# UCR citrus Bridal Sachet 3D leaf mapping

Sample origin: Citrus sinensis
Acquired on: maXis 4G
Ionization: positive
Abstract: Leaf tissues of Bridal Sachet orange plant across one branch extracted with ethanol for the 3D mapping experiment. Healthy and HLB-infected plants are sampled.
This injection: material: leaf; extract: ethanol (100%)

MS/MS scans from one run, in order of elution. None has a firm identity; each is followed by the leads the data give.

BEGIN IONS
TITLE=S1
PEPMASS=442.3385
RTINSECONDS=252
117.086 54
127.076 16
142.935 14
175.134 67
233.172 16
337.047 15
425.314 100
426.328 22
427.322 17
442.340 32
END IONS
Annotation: Ion formula probably C21H48NO8+.

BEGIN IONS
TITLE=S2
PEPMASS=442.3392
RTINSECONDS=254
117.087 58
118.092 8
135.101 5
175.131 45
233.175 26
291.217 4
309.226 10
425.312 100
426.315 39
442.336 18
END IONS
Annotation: Ion formula probably C21H48NO8+. This ion alone may not settle the call. Confidence 0.65.
Annotated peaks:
- 135.101 C6H15O3+
- 175.131 C9H19O3+
- 233.175 C12H25O4+
- 309.226 C15H33O6+ loss of C6H15NO2
- 425.312 C21H45O8+ loss of NH3
- 442.336 C21H48NO8+ (precursor)

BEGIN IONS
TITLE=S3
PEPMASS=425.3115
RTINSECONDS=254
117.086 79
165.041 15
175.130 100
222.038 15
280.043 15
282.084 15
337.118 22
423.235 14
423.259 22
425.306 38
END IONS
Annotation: Ion formula probably C21H45O8+. Much of the strong signal is not assigned to this ion.

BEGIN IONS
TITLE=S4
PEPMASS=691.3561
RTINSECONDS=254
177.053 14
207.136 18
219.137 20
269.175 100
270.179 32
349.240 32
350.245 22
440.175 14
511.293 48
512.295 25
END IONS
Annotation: Mass differences fit C6H12O6 to 511.293. No confident formula. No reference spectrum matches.

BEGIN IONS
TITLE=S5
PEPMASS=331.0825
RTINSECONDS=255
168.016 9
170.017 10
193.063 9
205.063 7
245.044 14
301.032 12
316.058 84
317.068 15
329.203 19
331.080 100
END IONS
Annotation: The ion is C17H15O7+. This scan alone may not settle the call. Confidence 0.93.
Annotated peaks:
- 193.063 C14H9O+ loss of C3H6O6
- 205.063 C15H9O+ loss of C2H6O6
- 245.044 C13H9O5+ loss of C4H6O2
- 301.032 C15H9O7+ loss of C2H6
- 331.080 C17H15O7+ (precursor)

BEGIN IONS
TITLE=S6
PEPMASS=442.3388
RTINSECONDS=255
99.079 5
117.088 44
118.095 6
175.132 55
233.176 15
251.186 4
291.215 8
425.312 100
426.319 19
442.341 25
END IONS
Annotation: Ion formula probably C21H48NO8+. This ion alone may not settle the call. Confidence 0.71.
Annotated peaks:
- 99.079 C6H11O+
- 175.132 C9H19O3+
- 251.186 C12H27O5+ loss of C9H21NO3
- 425.312 C21H45O8+ loss of NH3
- 442.341 C21H48NO8+ (precursor)

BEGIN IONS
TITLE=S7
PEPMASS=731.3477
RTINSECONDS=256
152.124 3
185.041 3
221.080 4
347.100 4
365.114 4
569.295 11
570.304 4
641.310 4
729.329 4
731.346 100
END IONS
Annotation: Mass differences fit C6H10O5 to 569.295. No confident formula. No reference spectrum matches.

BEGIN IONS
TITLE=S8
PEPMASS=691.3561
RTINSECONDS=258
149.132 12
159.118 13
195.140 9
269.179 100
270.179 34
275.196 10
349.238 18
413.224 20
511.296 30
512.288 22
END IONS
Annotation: Mass differences fit C6H12O6 to 511.296. Fragments with one fitting formula: 149.132 C11H17+. No confident formula. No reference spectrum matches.

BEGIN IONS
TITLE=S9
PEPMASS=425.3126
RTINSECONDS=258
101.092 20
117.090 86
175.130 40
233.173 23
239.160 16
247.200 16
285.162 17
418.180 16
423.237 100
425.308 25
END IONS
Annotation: Ion formula probably C21H45O8+. Much of the strong signal is not assigned to this ion.

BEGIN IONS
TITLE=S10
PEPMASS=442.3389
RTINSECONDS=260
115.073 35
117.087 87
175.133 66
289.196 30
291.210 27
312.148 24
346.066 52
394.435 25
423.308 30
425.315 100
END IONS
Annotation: Ion formula probably C21H48NO8+. Much of the strong signal is not assigned to this ion.

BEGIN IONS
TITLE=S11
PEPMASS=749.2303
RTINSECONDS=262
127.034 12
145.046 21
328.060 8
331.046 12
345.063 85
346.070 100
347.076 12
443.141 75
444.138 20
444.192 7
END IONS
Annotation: Ion formula probably C35H41O18+. Confidence 0.81.
Annotated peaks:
- 331.046 C16H11O8+
- 345.063 C10H17O13+
- 443.141 C16H27O14+

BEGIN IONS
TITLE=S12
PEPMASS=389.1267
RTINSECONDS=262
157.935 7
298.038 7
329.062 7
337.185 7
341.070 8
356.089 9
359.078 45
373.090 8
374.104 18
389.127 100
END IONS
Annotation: Ion formula probably C20H22ClN2O4+. Confidence 0.58.
Possible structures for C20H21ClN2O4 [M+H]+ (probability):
- 22% 4-chloro-3,5-bis(3,4-dimethoxyphenyl)-1-methylpyrazole, COc1ccc(-c2nn(C)c(-c3ccc(OC)c(OC)c3)c2Cl)cc1OC
- 78% other
Annotated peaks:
- 341.070 C18H14ClN2O3+ loss of C2H8O
- 359.078 C18H16ClN2O4+ loss of C2H6
- 389.127 C20H22ClN2O4+ (precursor)

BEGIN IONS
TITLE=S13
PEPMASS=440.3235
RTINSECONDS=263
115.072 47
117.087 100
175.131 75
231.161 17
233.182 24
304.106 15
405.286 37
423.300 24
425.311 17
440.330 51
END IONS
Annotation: Mass differences fit H2O + NH3 to 405.286. No confident formula. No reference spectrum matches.

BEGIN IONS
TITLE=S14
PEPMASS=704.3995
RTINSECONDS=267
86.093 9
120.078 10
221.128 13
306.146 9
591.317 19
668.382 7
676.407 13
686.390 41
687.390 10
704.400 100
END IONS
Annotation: Ion C34H54N7O9+, likely [M+H]+ of C34H53N7O9; structure open. Confidence 0.86.
Annotated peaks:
- 221.128 C12H17N2O2+
- 591.317 C33H43N4O6+ loss of CH11N3O3
- 676.407 C33H54N7O8+ loss of CO
- 686.390 C34H52N7O8+ loss of H2O
- 704.400 C34H54N7O9+ (precursor)

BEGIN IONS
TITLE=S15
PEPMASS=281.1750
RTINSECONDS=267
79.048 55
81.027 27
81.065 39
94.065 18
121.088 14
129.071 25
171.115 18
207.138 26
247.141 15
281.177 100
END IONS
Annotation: Fragments with one fitting formula: 94.065 C6H8N+. No confident formula. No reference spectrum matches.
